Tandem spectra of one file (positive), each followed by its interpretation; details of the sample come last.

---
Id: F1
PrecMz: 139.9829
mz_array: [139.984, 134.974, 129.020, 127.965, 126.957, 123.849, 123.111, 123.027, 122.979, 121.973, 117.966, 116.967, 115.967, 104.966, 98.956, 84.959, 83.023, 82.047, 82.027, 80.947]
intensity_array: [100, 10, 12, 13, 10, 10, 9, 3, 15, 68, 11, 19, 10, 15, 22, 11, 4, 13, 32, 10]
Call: Precursor loses H2O to 121.973. Observed at 1.4 min.

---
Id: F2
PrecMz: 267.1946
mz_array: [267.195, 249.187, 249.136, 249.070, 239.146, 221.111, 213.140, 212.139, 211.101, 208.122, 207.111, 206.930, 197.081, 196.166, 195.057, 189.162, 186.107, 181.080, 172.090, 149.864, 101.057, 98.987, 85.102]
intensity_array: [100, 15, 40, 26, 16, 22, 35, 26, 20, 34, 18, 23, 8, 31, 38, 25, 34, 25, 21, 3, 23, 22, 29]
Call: Best ion formula, uncertain: C16H27O3+. The call may need more than this one scan. Some main peaks are unassigned, so the spectrum may be mixed. Observed at 7.1 min.

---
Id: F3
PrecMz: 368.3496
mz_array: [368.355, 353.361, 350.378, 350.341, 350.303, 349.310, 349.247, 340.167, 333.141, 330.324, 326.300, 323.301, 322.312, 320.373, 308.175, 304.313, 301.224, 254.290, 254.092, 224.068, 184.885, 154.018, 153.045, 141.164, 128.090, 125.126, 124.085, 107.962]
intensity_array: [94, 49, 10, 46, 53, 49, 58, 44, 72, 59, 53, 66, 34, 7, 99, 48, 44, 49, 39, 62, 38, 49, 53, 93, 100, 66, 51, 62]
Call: Precursor loses H2O to 350.341. By mass alone: 141.164 C10H21+. Observed at 7.4 min.

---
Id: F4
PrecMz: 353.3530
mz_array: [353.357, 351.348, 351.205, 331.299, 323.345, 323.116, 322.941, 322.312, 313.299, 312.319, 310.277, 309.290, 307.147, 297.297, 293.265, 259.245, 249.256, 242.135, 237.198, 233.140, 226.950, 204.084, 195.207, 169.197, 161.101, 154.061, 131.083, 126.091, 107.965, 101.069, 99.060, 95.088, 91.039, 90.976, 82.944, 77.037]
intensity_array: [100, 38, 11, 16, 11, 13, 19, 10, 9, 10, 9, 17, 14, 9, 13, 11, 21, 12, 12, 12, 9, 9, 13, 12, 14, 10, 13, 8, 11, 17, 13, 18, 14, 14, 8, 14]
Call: Precursor loses CH5N to 322.312. By mass alone: 169.197 C12H25+, 91.039 C3H7O3+. Observed at 8.6 min.

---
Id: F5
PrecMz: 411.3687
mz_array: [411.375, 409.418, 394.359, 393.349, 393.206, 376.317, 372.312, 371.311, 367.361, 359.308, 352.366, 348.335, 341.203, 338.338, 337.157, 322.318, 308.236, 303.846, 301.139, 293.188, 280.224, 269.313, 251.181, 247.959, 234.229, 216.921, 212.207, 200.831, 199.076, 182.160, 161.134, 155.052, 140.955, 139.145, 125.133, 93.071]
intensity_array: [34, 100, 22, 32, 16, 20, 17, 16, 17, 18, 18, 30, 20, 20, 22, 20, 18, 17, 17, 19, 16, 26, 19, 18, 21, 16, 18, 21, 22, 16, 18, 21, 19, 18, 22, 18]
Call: By mass alone: 161.134 C12H17+, 125.133 C9H17+, 93.071 C7H9+. Observed at 8.8 min.

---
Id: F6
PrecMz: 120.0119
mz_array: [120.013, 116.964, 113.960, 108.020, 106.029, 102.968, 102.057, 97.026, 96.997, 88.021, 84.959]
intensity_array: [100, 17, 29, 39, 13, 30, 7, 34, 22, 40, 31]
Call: Best ion formula, uncertain: C3H6NO2S+. Some main peaks are unassigned, so the spectrum may be mixed. Observed at 2.6 min.

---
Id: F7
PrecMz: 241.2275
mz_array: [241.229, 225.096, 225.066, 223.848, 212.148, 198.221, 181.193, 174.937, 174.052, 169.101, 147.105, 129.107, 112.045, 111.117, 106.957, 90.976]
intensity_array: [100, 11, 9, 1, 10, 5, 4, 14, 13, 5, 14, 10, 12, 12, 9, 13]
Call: Precursor loses HNCO to 198.221. By mass alone: 111.117 C8H15+. Observed at 10.0 min.

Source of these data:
MS platform: maXis
Run type: blank
Method: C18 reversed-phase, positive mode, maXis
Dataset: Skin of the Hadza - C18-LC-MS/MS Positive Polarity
